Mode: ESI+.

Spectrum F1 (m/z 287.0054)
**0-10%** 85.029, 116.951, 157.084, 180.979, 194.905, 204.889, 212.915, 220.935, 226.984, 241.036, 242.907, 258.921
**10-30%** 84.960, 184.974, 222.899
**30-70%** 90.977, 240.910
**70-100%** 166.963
Reads as inorganic or metal-containing ion. Estimated probability 0.80. Observed at 35 s.

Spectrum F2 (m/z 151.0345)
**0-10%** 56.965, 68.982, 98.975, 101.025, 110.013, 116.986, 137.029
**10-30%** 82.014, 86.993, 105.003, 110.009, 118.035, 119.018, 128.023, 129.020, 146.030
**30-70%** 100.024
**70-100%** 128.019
Probably not a sample metabolite as such: magnesium adduct ion, MgC5H7N2O2+. Estimated probability 0.79. Observed at 29 s.

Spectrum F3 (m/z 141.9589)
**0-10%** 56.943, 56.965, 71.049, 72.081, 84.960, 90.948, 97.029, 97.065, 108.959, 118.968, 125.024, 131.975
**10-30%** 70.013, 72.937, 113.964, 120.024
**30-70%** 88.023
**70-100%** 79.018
Reads as inorganic or metal-containing ion. A better scan would help confirm this. Estimated probability 0.78. Observed at 69 s.

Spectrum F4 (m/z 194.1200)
**0-10%** 107.049, 107.070, 119.951, 120.045 [C7H6NO+ (loss of C4H10O)], 130.017, 133.086, 136.048, 149.012, 149.962, 170.958, 172.953, 172.978, 176.107 [C11H14NO+ (loss of H2O)], 190.963
**10-30%** 58.066 [C3H8N+], 89.060
**30-70%** 135.044 [C8H7O2+ (loss of C3H9N)]
**70-100%** 194.118 [precursor]
Likely formula C11H15NO2 ([M+H]+, ion C11H16NO2+). Estimated probability 0.79. Observed at 43 s.
Chance of each structure for C11H15NO2 [M+H]+: 20% Butyl 4-aminobenzoate, CCCCOC(=O)c1ccc(N)cc1 | 4% pentyl pyridine-4-carboxylate, CCCCCOC(=O)c1ccncc1 | 76% not listed

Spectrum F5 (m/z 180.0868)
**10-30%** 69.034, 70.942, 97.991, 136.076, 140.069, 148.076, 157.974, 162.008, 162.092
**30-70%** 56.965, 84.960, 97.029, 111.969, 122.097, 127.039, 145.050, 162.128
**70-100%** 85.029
The ion is C6H14NO5+. Observed at 39 s.

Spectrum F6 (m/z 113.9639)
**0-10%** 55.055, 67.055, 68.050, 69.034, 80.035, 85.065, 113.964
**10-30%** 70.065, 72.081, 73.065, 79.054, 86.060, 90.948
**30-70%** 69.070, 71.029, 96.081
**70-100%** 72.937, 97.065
Unassigned. Observed at 52 s.

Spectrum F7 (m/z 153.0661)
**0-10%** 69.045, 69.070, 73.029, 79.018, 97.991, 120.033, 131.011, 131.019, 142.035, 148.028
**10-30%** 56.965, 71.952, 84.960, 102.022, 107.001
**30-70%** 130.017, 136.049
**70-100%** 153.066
Tentative composition C7H9N2O2+. The call may need more than this one scan. Observed at 26 s.

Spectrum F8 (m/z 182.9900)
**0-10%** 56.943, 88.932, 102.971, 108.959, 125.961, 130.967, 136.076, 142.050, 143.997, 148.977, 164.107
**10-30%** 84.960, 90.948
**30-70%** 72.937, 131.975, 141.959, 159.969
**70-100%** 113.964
Reads as inorganic or metal-containing ion. Estimated probability 0.80. Observed at 43 s.

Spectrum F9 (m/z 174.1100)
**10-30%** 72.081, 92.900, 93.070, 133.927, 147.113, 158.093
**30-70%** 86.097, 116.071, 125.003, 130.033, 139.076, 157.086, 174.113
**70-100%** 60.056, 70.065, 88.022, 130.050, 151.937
The ion is C6H17NNaO3+. Another ion of the same compound would help confirm this. Observed at 57 s.

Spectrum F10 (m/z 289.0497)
**0-10%** 84.960, 132.081, 174.023, 215.050, 217.065 [C16H9O+ (loss of C2O3)], 233.060, 243.044, 248.901, 249.061, 280.068
**10-30%** 56.965, 90.977, 192.034, 262.058
**30-70%** 279.065
**70-100%** 261.055 [C17H9O3+ (loss of CO)]
Tentative composition C18H9O4+. Estimated probability 0.58. Observed at 59 s.

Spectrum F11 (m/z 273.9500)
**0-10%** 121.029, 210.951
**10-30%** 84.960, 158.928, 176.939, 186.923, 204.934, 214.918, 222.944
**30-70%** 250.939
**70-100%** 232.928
Reads as inorganic or metal-containing ion. Estimated probability 0.80. Observed at 39 s.

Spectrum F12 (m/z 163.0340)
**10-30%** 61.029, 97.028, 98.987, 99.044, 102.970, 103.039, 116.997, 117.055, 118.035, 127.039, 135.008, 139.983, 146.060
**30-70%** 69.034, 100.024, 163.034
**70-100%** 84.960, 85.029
Fragments with one fitting formula: 97.028 C5H5O2+, 85.029 C4H5O2+, 61.029 C2H5O2+. Observed at 45 s.

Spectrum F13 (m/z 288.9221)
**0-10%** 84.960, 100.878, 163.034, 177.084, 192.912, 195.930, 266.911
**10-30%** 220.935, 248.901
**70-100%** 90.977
Reads as inorganic or metal-containing ion. Estimated probability 0.80. Observed at 48 s.

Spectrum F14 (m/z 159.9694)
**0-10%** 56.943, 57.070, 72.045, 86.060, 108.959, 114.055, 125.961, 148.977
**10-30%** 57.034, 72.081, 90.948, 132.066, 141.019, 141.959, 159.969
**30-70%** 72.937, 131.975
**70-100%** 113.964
Reads as inorganic or metal-containing ion. Estimated probability 0.80. Observed at 50 s.

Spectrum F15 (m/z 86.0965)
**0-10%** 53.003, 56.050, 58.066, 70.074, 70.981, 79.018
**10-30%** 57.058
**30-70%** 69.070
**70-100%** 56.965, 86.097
The ion is C5H12N+. Observed at 24 s.

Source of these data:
Sample origin: Mus musculus
Mass spectrometer: Q Exactive
Study design: Plasma from mice raised for 10 weeks under normal oxygen, intermittent hypoxia or intermittent hypercapnia, as a model of obstructive sleep apnea.
Run details: material: blood plasma; time: 10 weeks
Project: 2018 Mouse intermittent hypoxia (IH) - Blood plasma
